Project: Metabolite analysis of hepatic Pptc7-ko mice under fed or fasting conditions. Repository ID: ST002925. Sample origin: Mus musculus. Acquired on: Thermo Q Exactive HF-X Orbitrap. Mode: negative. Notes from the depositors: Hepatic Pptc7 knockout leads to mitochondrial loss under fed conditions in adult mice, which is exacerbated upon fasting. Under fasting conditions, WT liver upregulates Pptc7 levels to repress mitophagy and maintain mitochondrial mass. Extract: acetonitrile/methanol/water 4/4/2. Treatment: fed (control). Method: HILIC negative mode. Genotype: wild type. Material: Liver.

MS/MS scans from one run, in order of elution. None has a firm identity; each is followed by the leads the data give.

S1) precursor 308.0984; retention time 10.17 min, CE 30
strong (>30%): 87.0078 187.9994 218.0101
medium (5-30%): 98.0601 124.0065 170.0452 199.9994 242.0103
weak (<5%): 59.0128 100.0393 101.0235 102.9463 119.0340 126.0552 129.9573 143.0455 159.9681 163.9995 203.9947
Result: Tentatively Aceneuramic acid, CC(=O)NC(C(O)CC(=O)C(=O)O)C(O)C(O)C(O)CO or a related isomer (C11H19NO9, [M-H]-). Class: Organooxygen compounds.
Possible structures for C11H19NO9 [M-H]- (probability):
N-acetylneuraminate, CC(=O)NC1C(O)CC(O)(C(=O)O)OC1C(O)C(O)CO 0.30
Aceneuramic acid, CC(=O)NC(C(O)CC(=O)C(=O)O)C(O)C(O)C(O)CO 0.20
CC(=O)NC1C(O)CC2(OC1C(O)C(O)CO)OC2(O)O 0.07
CC(=O)NC(O)(CC(=O)C(=O)O)CC(O)C(O)C(O)CO 0.06
CN(C=O)C1C(O)CC(O)(C(=O)O)OC1C(O)C(O)CO 0.05
none of these 0.32
Fragment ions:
170.0452 = C7H8NO4-
98.0601 = C5H8NO-
87.0078 = C3H3O3-

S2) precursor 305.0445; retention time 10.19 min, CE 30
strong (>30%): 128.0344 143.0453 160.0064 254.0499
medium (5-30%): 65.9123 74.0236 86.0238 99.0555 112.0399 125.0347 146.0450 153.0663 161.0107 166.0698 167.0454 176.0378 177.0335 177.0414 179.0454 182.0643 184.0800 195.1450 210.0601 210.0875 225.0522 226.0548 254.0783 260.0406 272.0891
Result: C10H13N2O7S-; most likely C10H14N2O7S as [M-H]-. No structure assigned. Class: Carboxylic acids and derivatives.
Possible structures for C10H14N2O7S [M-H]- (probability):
N-(4-oxoglutaryl)-cysteinylglycine, O=C(O)CNC(=O)C(CS)NC(=O)CCC(=O)C(=O)O 0.18
none of these 0.82
Fragment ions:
179.0454 = C8H7N2O3-
177.0335 = C5H9N2O3S-
176.0378 = C6H10NO3S-
167.0454 = C7H7N2O3-
160.0064 = C5H6NO3S-
153.0663 = C7H9N2O2-
146.0450 = C5H8NO4-
143.0453 = C5H7N2O3-
128.0344 = C5H6NO3-
125.0347 = C5H5N2O2-
112.0399 = C5H6NO2-
99.0555 = C4H7N2O-
86.0238 = C3H4NO2-
74.0236 = C2H4NO2-

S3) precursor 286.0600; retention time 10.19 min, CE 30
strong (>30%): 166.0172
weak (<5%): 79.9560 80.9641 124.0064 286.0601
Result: C8H16NO8S-; most likely C8H17NO8S as [M-H]-. No structure assigned.
Possible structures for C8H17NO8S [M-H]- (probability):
O=S(=O)(O)CCNC1OC(CO)C(O)C(O)C1O 0.11
O=CC(NCCS(=O)(=O)O)C(O)C(O)C(O)CO (in silico) 0.06
O=C(CNCCS(=O)(=O)O)C(O)C(O)C(O)CO 0.04
none of these 0.79
Fragment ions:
286.0601 = precursor
166.0172 = C4H8NO4S-

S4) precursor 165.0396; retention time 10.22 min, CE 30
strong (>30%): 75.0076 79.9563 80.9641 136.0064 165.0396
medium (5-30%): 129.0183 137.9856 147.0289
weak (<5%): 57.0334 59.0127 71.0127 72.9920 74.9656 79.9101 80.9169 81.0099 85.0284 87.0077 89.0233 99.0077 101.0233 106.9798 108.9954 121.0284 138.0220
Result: Tentative composition C5H9O6-. Some main peaks are unassigned, so the spectrum may be mixed.

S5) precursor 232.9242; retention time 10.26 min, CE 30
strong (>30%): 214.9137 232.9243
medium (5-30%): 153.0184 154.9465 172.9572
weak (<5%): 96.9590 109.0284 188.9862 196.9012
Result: Likely inorganic or metal-containing ion.

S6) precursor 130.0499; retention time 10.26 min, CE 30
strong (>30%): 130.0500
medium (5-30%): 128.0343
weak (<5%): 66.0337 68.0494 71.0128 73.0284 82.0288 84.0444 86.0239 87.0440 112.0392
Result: Composition C5H8NO3-; not identified further.

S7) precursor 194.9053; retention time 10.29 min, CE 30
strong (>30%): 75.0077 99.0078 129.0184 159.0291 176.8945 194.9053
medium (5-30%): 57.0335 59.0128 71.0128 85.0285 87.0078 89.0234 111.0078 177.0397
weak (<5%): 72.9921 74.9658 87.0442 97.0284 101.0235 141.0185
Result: Losses from the precursor: H2O to 176.8945. No confident formula. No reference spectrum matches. The spectrum may be mixed.

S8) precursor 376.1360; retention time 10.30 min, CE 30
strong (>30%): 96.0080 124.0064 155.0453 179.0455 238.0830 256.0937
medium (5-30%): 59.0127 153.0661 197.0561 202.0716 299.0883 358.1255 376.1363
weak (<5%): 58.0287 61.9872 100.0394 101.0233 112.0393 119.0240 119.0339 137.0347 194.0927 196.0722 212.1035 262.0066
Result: C14H22N3O9-; most likely C13H21N3O7 as [M+HCOO]-. No structure assigned. This ion alone may not settle the call.
Fragment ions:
376.1363 = precursor
256.0937 = C12H16O6-•
202.0716 = C8H12NO5-
197.0561 = C8H9N2O4-
179.0455 = C8H7N2O3-
155.0453 = C6H7N2O3-
153.0661 = C7H9N2O2-
96.0080 = C4H2NO2-
59.0127 = C2H3O2-

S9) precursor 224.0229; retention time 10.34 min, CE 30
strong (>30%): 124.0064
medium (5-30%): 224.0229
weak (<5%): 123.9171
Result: Tentative composition C6H10NO6S-.
Fragment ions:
224.0229 = precursor
124.0064 = C2H6NO3S-

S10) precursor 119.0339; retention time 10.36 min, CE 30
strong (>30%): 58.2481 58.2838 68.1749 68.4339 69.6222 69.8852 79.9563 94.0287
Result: Tentative composition C4H7O4-. This scan alone may not settle the call. Some main peaks are unassigned, so the spectrum may be mixed.

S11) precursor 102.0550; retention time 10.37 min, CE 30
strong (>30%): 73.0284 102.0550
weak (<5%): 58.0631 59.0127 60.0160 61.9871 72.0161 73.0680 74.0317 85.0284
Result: C4H8NO2-; most likely C4H9NO2 as [M-H]-. No structure assigned.
Possible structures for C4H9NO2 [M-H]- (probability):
3-aminoisobutanoic acid, CC(CN)C(=O)O 0.14
none of these 0.86
Fragment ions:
102.0550 = precursor
73.0284 = C3H5O2- (CH3N lost)
59.0127 = C2H3O2- (C2H5N lost)

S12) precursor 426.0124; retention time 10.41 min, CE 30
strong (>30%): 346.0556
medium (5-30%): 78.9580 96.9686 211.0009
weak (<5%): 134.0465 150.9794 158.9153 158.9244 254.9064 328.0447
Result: Composition C10H13N5O10PS-; not identified further.

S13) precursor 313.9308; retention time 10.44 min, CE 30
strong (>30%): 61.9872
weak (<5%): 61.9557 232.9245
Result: Likely inorganic or metal-containing ion. This scan alone may not settle the call.

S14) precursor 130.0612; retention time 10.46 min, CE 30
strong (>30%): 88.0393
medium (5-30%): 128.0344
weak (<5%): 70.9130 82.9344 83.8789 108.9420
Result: C4H8N3O2-; most likely C4H9N3O2 as [M-H]-. No structure assigned. This scan alone may not settle the call.
Possible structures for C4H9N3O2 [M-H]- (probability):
Creatine, CN(CC(=O)O)C(=N)N 0.10
none of these 0.90
Fragment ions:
88.0393 = C3H6NO2- (CH2N2 lost)

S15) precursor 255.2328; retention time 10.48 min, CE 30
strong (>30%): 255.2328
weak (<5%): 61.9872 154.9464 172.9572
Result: Composition C16H31O2-; not identified further.

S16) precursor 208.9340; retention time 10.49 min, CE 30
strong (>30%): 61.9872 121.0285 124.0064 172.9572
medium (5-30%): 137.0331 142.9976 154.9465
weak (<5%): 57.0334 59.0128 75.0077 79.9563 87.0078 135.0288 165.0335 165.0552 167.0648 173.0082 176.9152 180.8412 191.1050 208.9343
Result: Losses from the precursor: HCl to 172.9572. No confident formula. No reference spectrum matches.
